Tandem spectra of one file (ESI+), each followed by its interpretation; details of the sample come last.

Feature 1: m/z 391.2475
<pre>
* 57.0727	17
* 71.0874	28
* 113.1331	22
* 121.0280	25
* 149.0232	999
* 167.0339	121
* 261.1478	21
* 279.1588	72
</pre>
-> Candidate ion formulas, none certain: C23H35O5+ 0.79. Top candidate: [M+H]+ of C23H34O5. Under C23H35O5+: assigned ions: 279.1588 C16H23O4+, 167.0339 C8H7O4+, 149.0232 C8H5O3+. It comes off at 13.6 min.

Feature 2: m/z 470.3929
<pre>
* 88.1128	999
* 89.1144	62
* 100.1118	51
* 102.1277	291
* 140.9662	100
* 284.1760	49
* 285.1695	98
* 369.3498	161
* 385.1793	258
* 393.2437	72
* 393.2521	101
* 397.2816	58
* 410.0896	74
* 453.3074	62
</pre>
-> By mass alone: 102.1277 C6H16N+, 100.1118 C6H14N+, 88.1128 C5H14N+. It comes off at 14.1 min.

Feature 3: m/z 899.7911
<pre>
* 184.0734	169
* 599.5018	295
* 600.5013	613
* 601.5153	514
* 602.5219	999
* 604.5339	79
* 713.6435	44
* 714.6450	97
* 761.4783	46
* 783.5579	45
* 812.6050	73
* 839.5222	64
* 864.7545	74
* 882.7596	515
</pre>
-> Tentative composition C57H104NO6+. The selected precursor is its M+1 isotope peak. It comes off at 14.9 min.

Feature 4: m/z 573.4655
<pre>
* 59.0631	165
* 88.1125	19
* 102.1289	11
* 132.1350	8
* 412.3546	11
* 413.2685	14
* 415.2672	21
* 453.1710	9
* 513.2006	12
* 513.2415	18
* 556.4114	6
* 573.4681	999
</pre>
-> By mass alone: 102.1289 C6H16N+, 88.1125 C5H14N+. It comes off at 13.8 min.

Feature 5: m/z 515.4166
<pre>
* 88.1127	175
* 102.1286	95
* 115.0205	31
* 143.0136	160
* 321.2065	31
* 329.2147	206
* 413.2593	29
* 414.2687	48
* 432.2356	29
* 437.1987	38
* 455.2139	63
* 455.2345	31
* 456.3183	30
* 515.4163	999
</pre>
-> By mass alone: 102.1286 C6H16N+, 88.1127 C5H14N+. It comes off at 11.6 min.

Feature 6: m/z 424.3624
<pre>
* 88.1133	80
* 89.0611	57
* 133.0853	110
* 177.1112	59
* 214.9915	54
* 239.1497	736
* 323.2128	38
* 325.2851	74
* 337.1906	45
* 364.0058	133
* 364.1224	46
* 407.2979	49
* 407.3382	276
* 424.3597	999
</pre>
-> Neutral losses: NH3 to 407.3382. By mass alone: 88.1133 C5H14N+. It comes off at 19.1 min.

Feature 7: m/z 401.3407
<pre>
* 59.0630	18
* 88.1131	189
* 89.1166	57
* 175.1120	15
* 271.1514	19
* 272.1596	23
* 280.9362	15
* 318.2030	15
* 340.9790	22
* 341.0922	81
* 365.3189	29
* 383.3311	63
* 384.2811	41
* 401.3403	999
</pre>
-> Neutral losses: H2O to 383.3311. By mass alone: 88.1131 C5H14N+. It comes off at 14.8 min.

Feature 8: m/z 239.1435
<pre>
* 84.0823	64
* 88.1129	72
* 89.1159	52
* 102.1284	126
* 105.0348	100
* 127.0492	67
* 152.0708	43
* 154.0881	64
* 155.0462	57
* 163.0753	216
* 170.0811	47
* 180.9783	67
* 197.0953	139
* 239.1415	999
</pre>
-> By mass alone: 102.1284 C6H16N+, 88.1129 C5H14N+. It comes off at 14.2 min.

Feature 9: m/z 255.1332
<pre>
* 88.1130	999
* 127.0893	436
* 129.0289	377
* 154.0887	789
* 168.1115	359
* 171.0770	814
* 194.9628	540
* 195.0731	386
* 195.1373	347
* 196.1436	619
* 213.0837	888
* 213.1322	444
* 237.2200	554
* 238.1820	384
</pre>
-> By mass alone: 88.1130 C5H14N+. It comes off at 18.5 min.

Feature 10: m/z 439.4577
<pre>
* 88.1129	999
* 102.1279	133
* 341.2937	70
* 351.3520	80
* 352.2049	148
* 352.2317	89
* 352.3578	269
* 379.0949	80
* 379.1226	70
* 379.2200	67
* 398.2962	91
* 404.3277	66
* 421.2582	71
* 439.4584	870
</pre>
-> By mass alone: 102.1279 C6H16N+, 88.1129 C5H14N+. It comes off at 14.3 min.

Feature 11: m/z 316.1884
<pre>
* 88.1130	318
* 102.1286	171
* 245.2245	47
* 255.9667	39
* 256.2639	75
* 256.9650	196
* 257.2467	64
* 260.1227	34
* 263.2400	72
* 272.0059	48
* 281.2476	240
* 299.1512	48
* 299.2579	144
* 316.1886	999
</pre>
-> Ion formula C17H27NNaO3+; adduct and structure open. This ion alone may not settle the call. It comes off at 17.3 min.

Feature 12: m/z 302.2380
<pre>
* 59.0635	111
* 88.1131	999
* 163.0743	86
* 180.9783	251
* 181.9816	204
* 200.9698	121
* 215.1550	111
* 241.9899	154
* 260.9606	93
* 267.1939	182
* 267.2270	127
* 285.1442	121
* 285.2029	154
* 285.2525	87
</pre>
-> By mass alone: 88.1131 C5H14N+. It comes off at 19.3 min.

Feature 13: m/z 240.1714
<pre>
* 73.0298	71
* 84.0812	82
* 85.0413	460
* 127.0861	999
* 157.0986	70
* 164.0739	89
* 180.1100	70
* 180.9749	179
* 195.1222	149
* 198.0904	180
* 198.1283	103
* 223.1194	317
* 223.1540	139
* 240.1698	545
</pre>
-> By mass alone: 84.0812 C5H10N+. It comes off at 18.2 min.

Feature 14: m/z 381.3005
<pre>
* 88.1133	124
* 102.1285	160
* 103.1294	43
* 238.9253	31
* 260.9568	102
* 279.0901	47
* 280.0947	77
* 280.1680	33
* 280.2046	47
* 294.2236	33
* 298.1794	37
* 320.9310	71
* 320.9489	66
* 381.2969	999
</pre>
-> By mass alone: 102.1285 C6H16N+, 88.1133 C5H14N+. It comes off at 14.3 min.

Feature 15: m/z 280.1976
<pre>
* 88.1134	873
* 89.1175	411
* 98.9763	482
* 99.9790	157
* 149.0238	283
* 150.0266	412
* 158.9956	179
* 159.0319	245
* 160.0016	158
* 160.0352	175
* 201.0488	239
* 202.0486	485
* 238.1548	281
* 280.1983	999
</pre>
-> Not annotated. It comes off at 17.8 min.

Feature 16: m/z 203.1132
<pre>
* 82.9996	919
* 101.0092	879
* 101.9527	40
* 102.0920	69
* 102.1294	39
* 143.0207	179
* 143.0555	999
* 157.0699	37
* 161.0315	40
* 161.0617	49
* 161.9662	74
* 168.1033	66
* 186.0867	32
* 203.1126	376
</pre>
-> By mass alone: 102.0920 C5H12NO+. It comes off at 18.0 min.

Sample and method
Species: Mus musculus
Material: sciatic nerve
Enos background: +/+
Health: control
Genotype: db/m
Project: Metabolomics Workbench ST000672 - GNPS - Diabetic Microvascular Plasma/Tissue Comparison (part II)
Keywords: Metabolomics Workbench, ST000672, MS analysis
